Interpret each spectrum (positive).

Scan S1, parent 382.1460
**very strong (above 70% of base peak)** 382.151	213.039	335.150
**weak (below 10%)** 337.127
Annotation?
Ion formula probably C16H25NNaO8+. (p = 0.64). Retention time: 20.3 min.
Peak assignments: m/z 382.151 C16H25NNaO8+ precursor; m/z 337.127 C15H22NaO7+

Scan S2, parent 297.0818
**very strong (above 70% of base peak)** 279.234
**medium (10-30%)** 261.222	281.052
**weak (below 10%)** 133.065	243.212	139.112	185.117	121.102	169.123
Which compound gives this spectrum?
Likely siloxane background ion. This scan alone may not settle the call. (p = 0.93). Retention time: 19.5 min.

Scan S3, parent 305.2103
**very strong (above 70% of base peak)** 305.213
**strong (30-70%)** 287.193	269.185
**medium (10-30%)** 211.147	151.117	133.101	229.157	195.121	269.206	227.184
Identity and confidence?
Ion formula probably C19H29O3+. Retention time: 19.9 min.

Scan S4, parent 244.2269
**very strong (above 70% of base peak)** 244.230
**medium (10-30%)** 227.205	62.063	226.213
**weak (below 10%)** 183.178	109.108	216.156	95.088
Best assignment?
Ion formula probably C14H30NO2+. This scan alone may not settle the call. Retention time: 19.5 min.

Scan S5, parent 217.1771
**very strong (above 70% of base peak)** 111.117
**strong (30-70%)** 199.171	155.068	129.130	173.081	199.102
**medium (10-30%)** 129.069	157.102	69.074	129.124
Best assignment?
Ion C12H25O3+, likely [M+H]+ of C12H24O3; structure open. Retention time: 20.6 min.

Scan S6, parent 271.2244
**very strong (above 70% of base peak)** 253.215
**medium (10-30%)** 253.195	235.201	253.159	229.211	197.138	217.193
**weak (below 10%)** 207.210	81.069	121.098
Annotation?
Ion formula probably C16H31O3+. This scan alone may not settle the call. Retention time: 20.7 min.

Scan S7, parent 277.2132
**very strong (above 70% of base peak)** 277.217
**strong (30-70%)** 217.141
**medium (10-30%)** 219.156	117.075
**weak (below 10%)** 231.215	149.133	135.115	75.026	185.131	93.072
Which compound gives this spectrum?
Ion formula probably C18H29O2+. This scan alone may not settle the call. Retention time: 20.1 min.

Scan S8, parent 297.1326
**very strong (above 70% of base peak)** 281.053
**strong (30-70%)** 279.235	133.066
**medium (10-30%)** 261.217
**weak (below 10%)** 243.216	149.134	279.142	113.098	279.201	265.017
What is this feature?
Likely siloxane background ion. (p = 0.95). Retention time: 19.6 min.

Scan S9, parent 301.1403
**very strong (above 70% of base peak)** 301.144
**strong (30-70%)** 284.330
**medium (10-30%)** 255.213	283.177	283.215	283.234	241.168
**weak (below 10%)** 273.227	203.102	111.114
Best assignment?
Composition C16H22NaO4+; not identified further. This ion alone may not settle the call. Retention time: 20.6 min.

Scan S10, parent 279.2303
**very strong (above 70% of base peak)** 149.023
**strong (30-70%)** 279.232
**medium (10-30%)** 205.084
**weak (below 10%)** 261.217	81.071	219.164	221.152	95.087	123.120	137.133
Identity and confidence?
Ion formula probably C18H31O2+. This ion alone may not settle the call. Retention time: 20.6 min.

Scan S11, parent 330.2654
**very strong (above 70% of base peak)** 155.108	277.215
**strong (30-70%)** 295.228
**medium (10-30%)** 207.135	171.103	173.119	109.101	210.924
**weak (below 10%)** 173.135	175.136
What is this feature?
Ion C18H36NO4+, likely [M+NH4]+ of C18H32O4; structure open. (p = 0.77). Retention time: 19.7 min.
Peak assignments: m/z 295.228 C18H31O3+; m/z 277.215 C18H29O2+; m/z 173.135 C13H17+; m/z 173.119 C9H17O3+; m/z 171.103 C9H15O3+; m/z 155.108 C9H15O2+; m/z 109.101 C8H13+

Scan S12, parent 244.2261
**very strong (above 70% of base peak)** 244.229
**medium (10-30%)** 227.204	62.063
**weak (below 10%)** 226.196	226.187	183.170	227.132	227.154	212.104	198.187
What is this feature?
[M+H]+ of C14H29NO2; probably N-lauroylethanolamine, CCCCCCCCCCCC(=O)NCCO or a near isomer. Retention time: 19.5 min.

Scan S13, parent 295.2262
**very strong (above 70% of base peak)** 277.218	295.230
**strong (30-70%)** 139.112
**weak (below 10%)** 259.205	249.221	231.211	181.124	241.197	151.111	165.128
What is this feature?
Ion C18H31O3+, likely [M+H]+ of C18H30O3; structure open. Likely class: Fatty Acyls. (p = 0.87). Retention time: 20.4 min.
Peak assignments: m/z 295.230 C18H31O3+ precursor; m/z 277.218 C18H29O2+; m/z 259.205 C18H27O+; m/z 249.221 C17H29O+; m/z 139.112 C9H15O+

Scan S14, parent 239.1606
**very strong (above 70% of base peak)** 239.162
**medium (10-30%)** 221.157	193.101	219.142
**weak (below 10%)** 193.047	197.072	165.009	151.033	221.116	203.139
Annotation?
Composition C12H24NaO3+; not identified further. This ion alone may not settle the call. Retention time: 19.9 min.

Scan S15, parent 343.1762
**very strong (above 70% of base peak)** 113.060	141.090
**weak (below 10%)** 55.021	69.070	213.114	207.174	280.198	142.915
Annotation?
Ion formula probably C17H27O7+. This ion alone may not settle the call. (p = 0.54). Retention time: 20.3 min.
Peak assignments: m/z 213.114 C11H17O4+; m/z 141.090 C8H13O2+; m/z 113.060 C6H9O2+; m/z 69.070 C5H9+

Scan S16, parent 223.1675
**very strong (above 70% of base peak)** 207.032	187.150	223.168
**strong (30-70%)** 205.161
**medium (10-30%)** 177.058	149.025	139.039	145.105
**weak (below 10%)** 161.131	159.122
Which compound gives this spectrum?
Ion C14H23O2+, likely [M+H]+ of C14H22O2; structure open. Retention time: 19.6 min.

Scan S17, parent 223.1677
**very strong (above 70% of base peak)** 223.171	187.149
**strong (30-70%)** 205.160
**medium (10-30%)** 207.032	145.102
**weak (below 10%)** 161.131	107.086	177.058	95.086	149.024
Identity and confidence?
Ion C14H23O2+, likely [M+H]+ of C14H22O2; structure open. (p = 0.83). Retention time: 19.8 min.
Peak assignments: m/z 223.171 C14H23O2+ precursor; m/z 205.160 C14H21O+; m/z 187.149 C14H19+; m/z 145.102 C11H13+; m/z 107.086 C8H11+; m/z 95.086 C7H11+

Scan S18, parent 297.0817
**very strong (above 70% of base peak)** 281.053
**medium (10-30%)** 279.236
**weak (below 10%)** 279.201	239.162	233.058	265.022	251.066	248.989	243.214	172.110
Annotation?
Likely siloxane background ion. (p = 0.95). Retention time: 20.3 min.

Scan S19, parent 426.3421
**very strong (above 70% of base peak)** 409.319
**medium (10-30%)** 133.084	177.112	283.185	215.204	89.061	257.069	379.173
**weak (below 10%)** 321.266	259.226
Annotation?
Ion C21H48NO7+, likely [M+NH4]+ of C21H44O7; structure open. Likely class: Organooxygen compounds. (p = 0.76). Retention time: 20.1 min.
Candidates for C21H44O7 [M+NH4]+, with the chance of each: CCCCCCCCCOCCOCCOCCOCCOCCOCCO (0.52); none of these (0.48)
Peak assignments: m/z 409.319 C21H45O7+; m/z 321.266 C17H37O5+; m/z 177.112 C8H17O4+; m/z 89.061 C4H9O2+

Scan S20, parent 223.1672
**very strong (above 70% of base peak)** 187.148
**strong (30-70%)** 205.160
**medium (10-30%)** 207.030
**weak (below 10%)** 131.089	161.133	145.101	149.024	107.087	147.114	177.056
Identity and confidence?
Ion C14H23O2+, likely [M+H]+ of C14H22O2; structure open. (p = 0.83). Retention time: 19.9 min.
Peak assignments: m/z 205.160 C14H21O+; m/z 187.148 C14H19+; m/z 161.133 C12H17+; m/z 145.101 C11H13+; m/z 107.087 C8H11+

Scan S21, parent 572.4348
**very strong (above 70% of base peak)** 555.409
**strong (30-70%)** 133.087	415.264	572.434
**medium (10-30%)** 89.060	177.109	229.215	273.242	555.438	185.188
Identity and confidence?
Ion C28H62NO10+, likely [M+NH4]+ of C28H58O10; structure open. (p = 0.77). Retention time: 20.9 min.
Candidates for C28H58O10 [M+NH4]+, with the chance of each: CCCCCCCCCCOCCOCCOCCOCCOCCOCCOCCOCCOCCO (0.44); none of these (0.56)
Peak assignments: m/z 572.434 C28H62NO10+ precursor; m/z 555.409 C28H59O10+; m/z 273.242 C16H33O3+; m/z 229.215 C14H29O2+; m/z 133.087 C6H13O3+; m/z 89.060 C4H9O2+

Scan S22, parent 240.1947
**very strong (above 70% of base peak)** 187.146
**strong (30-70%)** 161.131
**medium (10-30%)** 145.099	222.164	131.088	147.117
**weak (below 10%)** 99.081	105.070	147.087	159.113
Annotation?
Composition C14H26NO2+; not identified further. Retention time: 19.7 min.

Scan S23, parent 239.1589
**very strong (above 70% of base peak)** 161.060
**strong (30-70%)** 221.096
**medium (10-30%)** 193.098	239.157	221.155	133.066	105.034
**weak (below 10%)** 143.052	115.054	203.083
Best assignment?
Composition C12H24NaO3+; not identified further. This ion alone may not settle the call. Retention time: 20.3 min.

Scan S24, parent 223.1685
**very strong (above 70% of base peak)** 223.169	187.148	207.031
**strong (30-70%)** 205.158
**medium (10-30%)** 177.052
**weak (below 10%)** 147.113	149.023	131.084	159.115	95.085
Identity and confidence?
Ion C14H23O2+, likely [M+H]+ of C14H22O2; structure open. (p = 0.85). Retention time: 19.7 min.
Peak assignments: m/z 223.169 C14H23O2+ precursor; m/z 205.158 C14H21O+; m/z 187.148 C14H19+; m/z 95.085 C7H11+

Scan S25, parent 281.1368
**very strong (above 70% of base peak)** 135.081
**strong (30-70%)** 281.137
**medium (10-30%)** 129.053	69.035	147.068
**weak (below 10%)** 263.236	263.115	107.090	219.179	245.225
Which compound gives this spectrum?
Composition C15H21O5+; not identified further. This scan alone may not settle the call. (p = 0.97). Retention time: 19.9 min.
Candidates for C15H22O6 [M+H-H2O]+, with the chance of each: Cc1ccc(C2OC(CO)C(O)C(C(O)CO)O2)cc1C (0.09); Cc1ccc(C2OCC(O)C(C(O)C(O)CO)O2)cc1C (0.05); none of these (0.86)
Peak assignments: m/z 281.137 C15H21O5+ precursor; m/z 135.081 C9H11O+; m/z 129.053 C6H9O3+; m/z 69.035 C4H5O+

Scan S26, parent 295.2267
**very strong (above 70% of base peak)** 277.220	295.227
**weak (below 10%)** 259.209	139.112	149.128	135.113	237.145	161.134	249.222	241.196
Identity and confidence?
Composition C18H31O3+; not identified further. Likely class: Fatty Acyls. (p = 0.99). Retention time: 19.7 min.
Peak assignments: m/z 295.227 C18H31O3+ precursor; m/z 277.220 C18H29O2+; m/z 259.209 C18H27O+; m/z 249.222 C17H29O+; m/z 241.196 C18H25+; m/z 161.134 C12H17+; m/z 139.112 C9H15O+

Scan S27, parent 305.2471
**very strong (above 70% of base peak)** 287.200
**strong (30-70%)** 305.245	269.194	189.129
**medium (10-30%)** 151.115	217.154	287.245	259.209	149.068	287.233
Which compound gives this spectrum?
Ion formula probably C20H33O2+. Retention time: 19.6 min.

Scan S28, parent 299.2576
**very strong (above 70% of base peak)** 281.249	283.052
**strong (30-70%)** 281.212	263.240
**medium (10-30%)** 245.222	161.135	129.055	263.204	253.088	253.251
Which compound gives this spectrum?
Composition C18H35O3+; not identified further. Retention time: 19.8 min.

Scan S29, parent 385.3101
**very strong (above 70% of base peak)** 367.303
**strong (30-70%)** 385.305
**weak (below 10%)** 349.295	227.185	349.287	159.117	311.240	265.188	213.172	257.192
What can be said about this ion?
Ion formula probably C26H41O2+. (p = 0.57). Retention time: 19.6 min.
Peak assignments: m/z 367.303 C26H39O+; m/z 349.287 C26H37+; m/z 311.240 C22H31O+; m/z 159.117 C12H15+

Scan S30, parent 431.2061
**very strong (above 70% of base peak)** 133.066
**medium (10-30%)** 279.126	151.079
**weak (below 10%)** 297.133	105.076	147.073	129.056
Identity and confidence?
Ion C24H31O7+, likely [M+H]+ of C24H30O7; structure open. Likely class: Benzene and substituted derivatives. (p = 0.90). Retention time: 19.6 min.
Peak assignments: m/z 297.133 C15H21O6+; m/z 279.126 C15H19O5+; m/z 133.066 C9H9O+

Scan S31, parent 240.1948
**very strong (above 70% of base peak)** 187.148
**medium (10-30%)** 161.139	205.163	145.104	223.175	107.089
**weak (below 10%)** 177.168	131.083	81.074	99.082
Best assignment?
Ion formula probably C14H26NO2+. This scan alone may not settle the call. (p = 0.89). Retention time: 19.8 min.
Peak assignments: m/z 187.148 C14H19+; m/z 145.104 C11H13+; m/z 99.082 C6H11O+

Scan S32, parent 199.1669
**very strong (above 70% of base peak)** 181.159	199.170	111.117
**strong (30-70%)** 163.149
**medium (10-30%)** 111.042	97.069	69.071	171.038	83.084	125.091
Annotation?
Ion C12H23O2+, likely [M+H]+ of C12H22O2; structure open. (p = 0.70). Retention time: 20.7 min.
Peak assignments: m/z 199.170 C12H23O2+ precursor; m/z 181.159 C12H21O+; m/z 163.149 C12H19+; m/z 111.117 C8H15+; m/z 69.071 C5H9+

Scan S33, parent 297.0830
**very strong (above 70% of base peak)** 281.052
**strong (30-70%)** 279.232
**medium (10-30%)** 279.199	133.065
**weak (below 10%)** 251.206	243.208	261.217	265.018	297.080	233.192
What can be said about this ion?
Likely siloxane background ion. (p = 0.95). Retention time: 19.6 min.

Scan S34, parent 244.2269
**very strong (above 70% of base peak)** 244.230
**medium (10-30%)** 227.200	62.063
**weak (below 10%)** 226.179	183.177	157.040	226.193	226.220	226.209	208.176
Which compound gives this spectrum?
Ion formula probably C14H30NO2+. This scan alone may not settle the call. Retention time: 19.5 min.

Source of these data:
Acquired on: TripleTOF 5600
Study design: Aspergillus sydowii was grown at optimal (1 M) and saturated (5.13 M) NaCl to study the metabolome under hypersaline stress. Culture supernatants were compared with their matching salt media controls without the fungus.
Treatment: 1 M NaCl (optimal)
Method: TripleTOF 5600+ positive, Phenyl-Hexyl nanoLC
Run type: medium control
Material: culture medium
Data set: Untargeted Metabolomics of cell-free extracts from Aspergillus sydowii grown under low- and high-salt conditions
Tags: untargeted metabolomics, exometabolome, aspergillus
